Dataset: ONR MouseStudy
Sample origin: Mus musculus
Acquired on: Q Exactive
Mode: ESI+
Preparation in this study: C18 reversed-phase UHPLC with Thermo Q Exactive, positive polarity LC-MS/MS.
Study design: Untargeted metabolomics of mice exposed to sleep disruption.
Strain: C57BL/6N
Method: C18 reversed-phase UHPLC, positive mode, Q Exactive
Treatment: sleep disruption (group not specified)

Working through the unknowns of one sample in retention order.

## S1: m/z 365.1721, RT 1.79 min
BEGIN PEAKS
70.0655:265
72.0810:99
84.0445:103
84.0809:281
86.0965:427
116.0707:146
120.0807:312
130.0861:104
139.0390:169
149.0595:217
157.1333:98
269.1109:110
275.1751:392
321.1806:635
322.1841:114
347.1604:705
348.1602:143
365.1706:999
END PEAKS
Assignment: Formula candidates: C18H25N2O6+ 0.17. Mass differences fit H2O to 347.1604. By mass alone: 120.0807 C8H10N+, 116.0707 C5H10NO2+, 86.0965 C5H12N+, 84.0809 C5H10N+, 84.0445 C4H6NO+, 72.0810 C4H10N+, 70.0655 C4H8N+. Commonly read as 120.0807 (phenylalanine immonium), 86.0965 (leucine or isoleucine immonium), 84.0809 (lysine or pipecolate immonium), though other structures fit.

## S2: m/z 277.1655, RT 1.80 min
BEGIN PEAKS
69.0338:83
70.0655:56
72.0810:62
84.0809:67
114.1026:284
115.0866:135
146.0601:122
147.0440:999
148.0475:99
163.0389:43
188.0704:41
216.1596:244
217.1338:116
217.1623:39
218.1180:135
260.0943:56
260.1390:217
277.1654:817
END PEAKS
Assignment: [M+H]+ of C14H20N4O2; probably Coumaroyl agmatine, NC(N)=NCCCCNC(=O)C=Cc1ccc(O)cc1 or a near isomer. Class: Cinnamic acids and derivatives.
Structure candidates for C14H20N4O2 [M+H]+, most likely first: Coumaroyl agmatine, NC(N)=NCCCCNC(=O)C=Cc1ccc(O)cc1: 46% | not listed: 54%
Annotated peaks: 69.0338 = C4H5O+ | 70.0655 = C4H8N+ | 72.0810 = C4H10N+ | 84.0809 = C5H10N+ | 114.1026 = C5H12N3+ | 115.0866 = C5H11N2O+ | 146.0601 = C9H8NO+ | 147.0440 = C9H7O2+ | 188.0704 = C11H10NO2+ | 217.1338 = C13H17N2O+ | 218.1180 = C13H16NO2+ | 260.1390 = C14H18N3O2+ | 277.1654 = precursor

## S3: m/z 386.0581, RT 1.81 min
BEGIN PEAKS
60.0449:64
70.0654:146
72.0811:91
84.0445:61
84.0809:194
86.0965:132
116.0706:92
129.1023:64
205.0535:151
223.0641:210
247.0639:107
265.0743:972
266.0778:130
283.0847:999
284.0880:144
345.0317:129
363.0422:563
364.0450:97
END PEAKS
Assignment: By mass alone: 116.0706 C5H10NO2+, 86.0965 C5H12N+, 84.0809 C5H10N+, 84.0445 C4H6NO+, 72.0811 C4H10N+, 70.0654 C4H8N+, 60.0449 C2H6NO+. Commonly read as 84.0809 (lysine or pipecolate immonium), though other structures fit.

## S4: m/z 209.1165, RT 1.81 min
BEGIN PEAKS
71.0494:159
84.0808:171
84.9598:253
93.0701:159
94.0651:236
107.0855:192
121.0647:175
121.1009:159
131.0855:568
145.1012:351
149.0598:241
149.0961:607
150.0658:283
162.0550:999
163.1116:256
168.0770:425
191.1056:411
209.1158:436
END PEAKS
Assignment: Mass differences fit H2O to 191.1056, CH2O2 to 163.1116, C2H4O2 to 149.0961, CH2O2 + H2O to 145.1012. By mass alone: 145.1012 C11H13+, 131.0855 C10H11+, 121.1009 C9H13+, 107.0855 C8H11+, 93.0701 C7H9+, 84.0808 C5H10N+, 71.0494 C4H7O+. Commonly read as 84.0808 (lysine or pipecolate immonium), though other structures fit.

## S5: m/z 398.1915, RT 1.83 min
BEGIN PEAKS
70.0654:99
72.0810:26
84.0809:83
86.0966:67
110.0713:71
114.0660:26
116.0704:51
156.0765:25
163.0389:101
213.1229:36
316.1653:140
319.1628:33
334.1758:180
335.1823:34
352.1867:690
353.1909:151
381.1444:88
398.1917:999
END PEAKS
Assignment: Ion formula probably C18H28N3O7+.
Annotated peaks: 70.0654 = C4H8N+ | 84.0809 = C5H10N+ | 86.0966 = C5H12N+ | 110.0713 = C5H8N3+ | 116.0704 = C5H10NO2+ | 163.0389 = C9H7O3+ | 213.1229 = C10H17N2O3+ | 316.1653 = C17H22N3O3+ | 334.1758 = C17H24N3O4+ | 352.1867 = C17H26N3O5+ | 398.1917 = precursor

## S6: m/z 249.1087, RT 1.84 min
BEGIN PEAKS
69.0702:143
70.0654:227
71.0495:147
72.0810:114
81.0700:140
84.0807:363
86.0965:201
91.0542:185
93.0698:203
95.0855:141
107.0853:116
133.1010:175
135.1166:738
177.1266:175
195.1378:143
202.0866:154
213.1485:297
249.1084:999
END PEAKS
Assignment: By mass alone: 135.1166 C10H15+, 133.1010 C10H13+, 107.0853 C8H11+, 95.0855 C7H11+, 93.0698 C7H9+, 91.0542 C7H7+, 86.0965 C5H12N+, 84.0807 C5H10N+, 81.0700 C6H9+, 72.0810 C4H10N+, 71.0495 C4H7O+, 70.0654 C4H8N+, 69.0702 C5H9+. Commonly read as 91.0542 (benzyl or tropylium), 86.0965 (leucine or isoleucine immonium), 84.0807 (lysine or pipecolate immonium), though other structures fit.

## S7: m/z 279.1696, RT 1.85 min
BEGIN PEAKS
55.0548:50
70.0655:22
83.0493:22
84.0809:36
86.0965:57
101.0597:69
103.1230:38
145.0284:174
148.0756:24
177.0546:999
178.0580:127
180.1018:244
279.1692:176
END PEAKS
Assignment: Tentatively Feruloylcadaverine, COc1cc(C=CC(=O)NCCCCCN)ccc1O (C15H22N2O3, [M+H]+). Class: Cinnamic acids and derivatives.
Structure candidates for C15H22N2O3 [M+H]+, most likely first: Feruloylcadaverine, COc1cc(C=CC(=O)NCCCCCN)ccc1O: 52% | not listed: 48%
Annotated peaks: 55.0548 = C4H7+ | 86.0965 = C5H12N+ | 101.0597 = C5H9O2+ | 145.0284 = C9H5O2+ | 177.0546 = C10H9O3+ | 180.1018 = C10H14NO2+ | 279.1692 = precursor

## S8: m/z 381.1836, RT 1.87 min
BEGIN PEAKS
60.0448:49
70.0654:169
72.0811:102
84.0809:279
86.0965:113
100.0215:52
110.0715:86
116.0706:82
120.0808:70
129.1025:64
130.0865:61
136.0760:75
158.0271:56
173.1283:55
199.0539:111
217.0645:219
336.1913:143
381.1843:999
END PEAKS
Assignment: Formula candidates: C19H29N2O4S+ 0.34. By mass alone: 136.0760 C8H10NO+, 129.1025 C6H13N2O+, 120.0808 C8H10N+, 116.0706 C5H10NO2+, 86.0965 C5H12N+, 84.0809 C5H10N+, 72.0811 C4H10N+, 70.0654 C4H8N+, 60.0448 C2H6NO+. Commonly read as 136.0760 (tyrosine immonium), 120.0808 (phenylalanine immonium), 86.0965 (leucine or isoleucine immonium), though other structures fit.

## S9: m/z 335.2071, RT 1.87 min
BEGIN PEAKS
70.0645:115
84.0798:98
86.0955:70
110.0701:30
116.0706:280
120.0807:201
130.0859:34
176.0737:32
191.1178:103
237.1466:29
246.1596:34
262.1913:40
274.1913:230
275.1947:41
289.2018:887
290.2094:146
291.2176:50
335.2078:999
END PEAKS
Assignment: Ion formula probably C17H27N4O3+. A better scan would help confirm this.
Annotated peaks: 70.0645 = C4H8N+ | 84.0798 = C5H10N+ | 86.0955 = C5H12N+ | 116.0706 = C5H10NO2+ | 120.0807 = C8H10N+ | 191.1178 = C11H15N2O+ | 262.1913 = C15H24N3O+ | 274.1913 = C16H24N3O+ | 289.2018 = C16H25N4O+ | 290.2094 = C16H26N4O+• | 291.2176 = C16H27N4O+ | 335.2078 = precursor

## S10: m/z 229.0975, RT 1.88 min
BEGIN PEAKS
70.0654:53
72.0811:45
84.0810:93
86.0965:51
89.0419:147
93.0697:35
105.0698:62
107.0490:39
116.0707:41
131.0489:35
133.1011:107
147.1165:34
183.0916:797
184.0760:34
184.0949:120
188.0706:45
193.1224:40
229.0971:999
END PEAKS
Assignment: Ion C13H13N2O2+, likely [M+H]+ of C13H12N2O2; structure open. A better scan would help confirm this.
Annotated peaks: 70.0654 = C4H8N+ | 93.0697 = C7H9+ | 105.0698 = C8H9+ | 107.0490 = C7H7O+ | 131.0489 = C9H7O+ | 133.1011 = C10H13+ | 183.0916 = C12H11N2+ | 184.0760 = C12H10NO+ | 188.0706 = C11H10NO2+ | 229.0971 = precursor

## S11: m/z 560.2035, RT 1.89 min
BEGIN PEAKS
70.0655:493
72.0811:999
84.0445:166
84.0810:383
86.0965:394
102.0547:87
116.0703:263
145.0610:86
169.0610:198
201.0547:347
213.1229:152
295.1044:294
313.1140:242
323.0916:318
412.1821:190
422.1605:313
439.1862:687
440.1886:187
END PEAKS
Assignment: By mass alone: 116.0703 C5H10NO2+, 102.0547 C4H8NO2+, 86.0965 C5H12N+, 84.0810 C5H10N+, 84.0445 C4H6NO+, 72.0811 C4H10N+, 70.0655 C4H8N+. Commonly read as 84.0810 (lysine or pipecolate immonium), 84.0445 (glutamate or glutamine fragment), 70.0655 (proline immonium), though other structures fit.

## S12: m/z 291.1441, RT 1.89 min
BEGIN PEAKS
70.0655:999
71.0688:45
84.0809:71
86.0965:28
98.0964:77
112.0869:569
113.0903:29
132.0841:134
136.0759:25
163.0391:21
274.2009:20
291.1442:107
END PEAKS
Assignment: Formula candidates: C14H19N4O3+ 0.42. By mass alone: 98.0964 C6H12N+, 84.0809 C5H10N+, 70.0655 C4H8N+. Commonly read as 70.0655 (proline immonium), though other structures fit.

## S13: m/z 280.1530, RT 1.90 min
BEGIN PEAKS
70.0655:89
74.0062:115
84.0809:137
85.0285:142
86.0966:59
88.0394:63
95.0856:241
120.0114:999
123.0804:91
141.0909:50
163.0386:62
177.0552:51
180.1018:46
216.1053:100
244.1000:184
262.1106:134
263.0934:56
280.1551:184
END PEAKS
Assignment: Ion formula probably C15H22NO4+. Some main peaks are unassigned, so the spectrum may be mixed.

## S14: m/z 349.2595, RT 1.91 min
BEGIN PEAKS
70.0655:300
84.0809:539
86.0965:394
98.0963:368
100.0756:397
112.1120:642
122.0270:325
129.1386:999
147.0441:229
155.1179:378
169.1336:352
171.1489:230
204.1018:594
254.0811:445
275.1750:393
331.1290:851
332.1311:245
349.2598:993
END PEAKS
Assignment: By mass alone: 129.1386 C7H17N2+, 112.1120 C7H14N+, 98.0963 C6H12N+, 86.0965 C5H12N+, 84.0809 C5H10N+, 70.0655 C4H8N+. Commonly read as 86.0965 (leucine or isoleucine immonium), 84.0809 (lysine or pipecolate immonium), 70.0655 (proline immonium), though other structures fit.

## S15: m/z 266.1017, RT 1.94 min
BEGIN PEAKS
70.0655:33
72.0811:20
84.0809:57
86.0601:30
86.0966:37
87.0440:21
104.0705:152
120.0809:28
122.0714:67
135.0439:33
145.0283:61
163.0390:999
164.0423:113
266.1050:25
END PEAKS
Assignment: Tentatively O=C(O)CCCNC(=O)C=Cc1ccc(O)c(O)c1 (C13H15NO5, [M+H]+).
Structure candidates for C13H15NO5 [M+H]+, most likely first: O=C(O)CCCNC(=O)C=Cc1ccc(O)c(O)c1: 52% | not listed: 48%
Annotated peaks: 84.0809 = C5H10N+ | 104.0705 = C4H10NO2+ | 145.0283 = C9H5O2+ | 163.0390 = C9H7O3+ | 266.1050 = precursor

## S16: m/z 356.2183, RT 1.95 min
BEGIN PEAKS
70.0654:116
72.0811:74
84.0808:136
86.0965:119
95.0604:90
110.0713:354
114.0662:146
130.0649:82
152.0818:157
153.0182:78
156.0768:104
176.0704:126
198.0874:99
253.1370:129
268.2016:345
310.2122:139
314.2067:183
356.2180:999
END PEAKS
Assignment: Tentatively N(alpha)-acetyl-N(tele)-(1,4-dihydroxynonan-3-yl)-histidine, CCCCCC(O)C(CCO)n1cnc(CC(NC(C)=O)C(=O)O)c1 (C17H29N3O5, [M+H]+). Class: Carboxylic acids and derivatives.
Structure candidates for C17H29N3O5 [M+H]+, most likely first: N(alpha)-acetyl-N(tele)-(1,4-dihydroxynonan-3-yl)-histidine, CCCCCC(O)C(CCO)n1cnc(CC(NC(C)=O)C(=O)O)c1: 53% | not listed: 47%
Annotated peaks: 70.0654 = C4H8N+ | 72.0811 = C4H10N+ | 84.0808 = C5H10N+ | 86.0965 = C5H12N+ | 95.0604 = C5H7N2+ | 110.0713 = C5H8N3+ | 114.0662 = C4H8N3O+ | 130.0649 = C9H8N+ | 152.0818 = C7H10N3O+ | 153.0182 = C7H5O4+ | 156.0768 = C6H10N3O2+ | 176.0704 = C10H10NO2+ | 198.0874 = C8H12N3O3+ | 268.2016 = C14H26N3O2+ | 310.2122 = C16H28N3O3+ | 314.2067 = C15H28N3O4+ | 356.2180 = precursor

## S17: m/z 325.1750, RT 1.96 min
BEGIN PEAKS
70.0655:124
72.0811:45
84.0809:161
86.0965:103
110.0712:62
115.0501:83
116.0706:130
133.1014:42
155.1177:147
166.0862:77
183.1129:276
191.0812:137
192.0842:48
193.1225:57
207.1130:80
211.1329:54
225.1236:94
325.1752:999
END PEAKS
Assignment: Ion formula probably C16H25N2O5+. A better scan would help confirm this.
Annotated peaks: 70.0655 = C4H8N+ | 72.0811 = C4H10N+ | 84.0809 = C5H10N+ | 86.0965 = C5H12N+ | 115.0501 = C4H7N2O2+ | 116.0706 = C5H10NO2+ | 133.1014 = C10H13+ | 155.1177 = C8H15N2O+ | 166.0862 = C9H12NO2+ | 183.1129 = C9H15N2O2+ | 191.0812 = C10H11N2O2+ | 193.1225 = C12H17O2+ | 207.1130 = C11H15N2O2+ | 211.1329 = C12H19O3+ | 225.1236 = C11H17N2O3+ | 325.1752 = precursor

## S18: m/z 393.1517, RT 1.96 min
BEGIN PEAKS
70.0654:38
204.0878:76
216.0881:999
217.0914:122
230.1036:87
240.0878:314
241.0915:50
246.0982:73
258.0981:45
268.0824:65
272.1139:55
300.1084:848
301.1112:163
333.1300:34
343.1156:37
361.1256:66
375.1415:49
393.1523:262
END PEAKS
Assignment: Tentatively COC(=O)NC(C(=O)OC)C(O)Cc1c(C)nc2n(C)c3nc[nH]c3c(=O)n12 (C16H20N6O6, [M+H]+). Class: Carboxylic acids and derivatives.
Structure candidates for C16H20N6O6 [M+H]+, most likely first: COC(=O)NC(C(=O)OC)C(O)Cc1c(C)nc2n(C)c3nc[nH]c3c(=O)n12: 67% | COC(=O)NC(CC(O)c1c(C)nc2n(C)c3nc[nH]c3c(=O)n12)C(=O)OC (in silico): 3% | not listed: 30%
Annotated peaks: 216.0881 = C10H10N5O+ | 300.1084 = C14H14N5O3+ | 361.1256 = C15H17N6O5+ | 375.1415 = C16H19N6O5+ | 393.1523 = precursor

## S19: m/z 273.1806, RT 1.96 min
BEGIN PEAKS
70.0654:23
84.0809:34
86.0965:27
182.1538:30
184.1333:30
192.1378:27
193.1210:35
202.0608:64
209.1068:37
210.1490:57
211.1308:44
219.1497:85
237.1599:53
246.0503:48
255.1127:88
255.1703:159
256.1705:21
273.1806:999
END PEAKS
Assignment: Ion C13H25N2O4+, likely [M+H]+ of C13H24N2O4; structure open.
Annotated peaks: 70.0654 = C4H8N+ | 84.0809 = C5H10N+ | 86.0965 = C5H12N+ | 182.1538 = C11H20NO+ | 184.1333 = C10H18NO2+ | 192.1378 = C12H18NO+ | 210.1490 = C12H20NO2+ | 219.1497 = C13H19N2O+ | 237.1599 = C13H21N2O2+ | 255.1703 = C13H23N2O3+ | 273.1806 = precursor

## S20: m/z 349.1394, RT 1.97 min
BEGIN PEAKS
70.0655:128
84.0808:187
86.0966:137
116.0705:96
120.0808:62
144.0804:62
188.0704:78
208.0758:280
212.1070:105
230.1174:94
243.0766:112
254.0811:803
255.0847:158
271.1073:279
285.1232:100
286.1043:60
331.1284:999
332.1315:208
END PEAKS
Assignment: Formula candidates: C17H21N2O6+ 0.90. The first would be C17H20N2O6 as [M+H]+. Assuming C17H21N2O6+: fragment formulas: 331.1284 C17H19N2O5+, 285.1232 C16H17N2O3+, 271.1073 C15H15N2O3+, 254.0811 C15H12NO3+, 243.0766 C13H11N2O3+, 230.1174 C14H16NO2+, 212.1070 C14H14NO+, 208.0758 C14H10NO+, 188.0704 C11H10NO2+, 144.0804 C10H10N+, 120.0808 C8H10N+, 116.0705 C5H10NO2+, 86.0966 C5H12N+, 84.0808 C5H10N+, 70.0655 C4H8N+. Mass differences fit H2O to 331.1284.

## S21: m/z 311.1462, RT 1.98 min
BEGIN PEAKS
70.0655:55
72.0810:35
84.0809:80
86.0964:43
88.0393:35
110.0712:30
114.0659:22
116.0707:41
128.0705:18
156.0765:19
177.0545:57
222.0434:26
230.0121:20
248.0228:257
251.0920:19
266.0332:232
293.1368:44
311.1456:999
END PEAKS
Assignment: Mass differences fit H2O to 293.1368. By mass alone: 156.0765 C6H10N3O2+, 116.0707 C5H10NO2+, 114.0659 C4H8N3O+, 88.0393 C3H6NO2+, 86.0964 C5H12N+, 84.0809 C5H10N+, 72.0810 C4H10N+, 70.0655 C4H8N+. Commonly read as 86.0964 (leucine or isoleucine immonium), 84.0809 (lysine or pipecolate immonium), 70.0655 (proline immonium), though other structures fit.

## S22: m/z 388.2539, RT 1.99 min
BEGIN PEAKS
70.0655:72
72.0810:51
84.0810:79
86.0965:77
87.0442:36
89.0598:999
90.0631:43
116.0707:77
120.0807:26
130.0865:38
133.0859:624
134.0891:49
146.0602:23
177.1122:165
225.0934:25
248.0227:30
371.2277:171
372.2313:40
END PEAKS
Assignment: Likely Octaethylene glycol, OCCOCCOCCOCCOCCOCCOCCOCCO (C16H34O9, [M+NH4]+). Class: Organooxygen compounds.
Structure candidates for C16H34O9 [M+NH4]+, most likely first: Octaethylene glycol, OCCOCCOCCOCCOCCOCCOCCOCCO: 88% | not listed: 12%
Annotated peaks: 89.0598 = C4H9O2+ from *CCOCCO | 133.0859 = C6H13O3+ from *CCOCCOCCO | 177.1122 = C8H17O4+ from *CCOCCOCCOCCO | 371.2277 = C16H35O9+

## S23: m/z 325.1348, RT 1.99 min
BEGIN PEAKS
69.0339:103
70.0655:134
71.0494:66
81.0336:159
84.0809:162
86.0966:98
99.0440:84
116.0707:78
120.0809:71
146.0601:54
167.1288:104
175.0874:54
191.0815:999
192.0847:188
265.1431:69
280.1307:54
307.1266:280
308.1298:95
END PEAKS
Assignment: By mass alone: 120.0809 C8H10N+, 116.0707 C5H10NO2+, 86.0966 C5H12N+, 84.0809 C5H10N+, 71.0494 C4H7O+, 70.0655 C4H8N+, 69.0339 C4H5O+. Commonly read as 84.0809 (lysine or pipecolate immonium), though other structures fit.

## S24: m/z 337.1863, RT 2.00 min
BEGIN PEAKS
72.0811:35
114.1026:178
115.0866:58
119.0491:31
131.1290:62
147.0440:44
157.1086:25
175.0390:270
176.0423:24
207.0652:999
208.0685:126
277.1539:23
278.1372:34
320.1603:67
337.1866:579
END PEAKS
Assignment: Tentatively Sinapoylagmatine, COc1cc(C=CC(=O)NCCCCN=C(N)N)cc(OC)c1O (C16H24N4O4, [M+H]+). Class: Cinnamic acids and derivatives.
Structure candidates for C16H24N4O4 [M+H]+, most likely first: Sinapoylagmatine, COc1cc(C=CC(=O)NCCCCN=C(N)N)cc(OC)c1O: 64% | not listed: 36%
Annotated peaks: 114.1026 = C5H12N3+ | 115.0866 = C5H11N2O+ | 131.1290 = C5H15N4+ | 147.0440 = C9H7O2+ | 175.0390 = C10H7O3+ | 207.0652 = C11H11O4+ | 320.1603 = C16H22N3O4+ | 337.1866 = precursor

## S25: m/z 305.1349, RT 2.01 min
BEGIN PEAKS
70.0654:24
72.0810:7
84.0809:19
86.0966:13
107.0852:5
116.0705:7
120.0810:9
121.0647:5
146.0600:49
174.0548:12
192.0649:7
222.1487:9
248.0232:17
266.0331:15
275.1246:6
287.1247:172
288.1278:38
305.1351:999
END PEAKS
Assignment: Formula candidates: C12H21N2O7+ 0.59. The first would be C12H20N2O7 as [M+H]+. Assuming C12H21N2O7+: main product ions: 287.1247 C12H19N2O6+, 174.0548 C10H8NO2+, 146.0600 C9H8NO+, 120.0810 C8H10N+, 116.0705 C5H10NO2+, 86.0966 C5H12N+, 84.0809 C5H10N+, 72.0810 C4H10N+, 70.0654 C4H8N+. Mass differences fit H2O to 287.1247.
